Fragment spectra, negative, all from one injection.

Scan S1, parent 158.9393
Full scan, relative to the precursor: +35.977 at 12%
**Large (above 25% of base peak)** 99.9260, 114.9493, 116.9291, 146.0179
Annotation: Reads as metal adduct ion. RT 18.8 min. Collision energy 77.

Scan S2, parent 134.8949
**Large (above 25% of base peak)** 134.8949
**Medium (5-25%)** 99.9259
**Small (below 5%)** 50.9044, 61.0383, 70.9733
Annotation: Reads as inorganic or metal-containing ion. RT 12.1 min. Collision energy 77.

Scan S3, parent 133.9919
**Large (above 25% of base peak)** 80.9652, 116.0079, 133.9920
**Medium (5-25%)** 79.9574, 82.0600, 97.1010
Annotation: Tentatively 2-cyanoethanesulfonic acid, N#CCCS(=O)(=O)O or a related isomer (C3H5NO3S, [M-H]-). Class: Organic sulfonic acids and derivatives. The spectrum may be mixed. RT 15.9 min. Collision energy 77.
Possible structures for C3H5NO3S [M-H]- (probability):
  2-cyanoethanesulfonic acid, N#CCCS(=O)(=O)O, p=0.44
  other, p=0.56
Fragment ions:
  133.9920 C3H4NO3S- precursor
  80.9652 HO3S-

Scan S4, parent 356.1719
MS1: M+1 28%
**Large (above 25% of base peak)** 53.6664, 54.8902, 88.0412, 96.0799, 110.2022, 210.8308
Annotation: Ion formula probably C17H26NO7-. Much of the strong signal is not assigned to this ion. RT 6.3 min. Collision energy 77.

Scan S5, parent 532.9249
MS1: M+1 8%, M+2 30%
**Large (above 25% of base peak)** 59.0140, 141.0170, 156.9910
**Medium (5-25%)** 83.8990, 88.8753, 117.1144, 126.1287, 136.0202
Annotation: No confident formula. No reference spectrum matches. RT 8.2 min. Collision energy 77.

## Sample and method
Instrument: Thermo Orbitrap Exploris 240
Sample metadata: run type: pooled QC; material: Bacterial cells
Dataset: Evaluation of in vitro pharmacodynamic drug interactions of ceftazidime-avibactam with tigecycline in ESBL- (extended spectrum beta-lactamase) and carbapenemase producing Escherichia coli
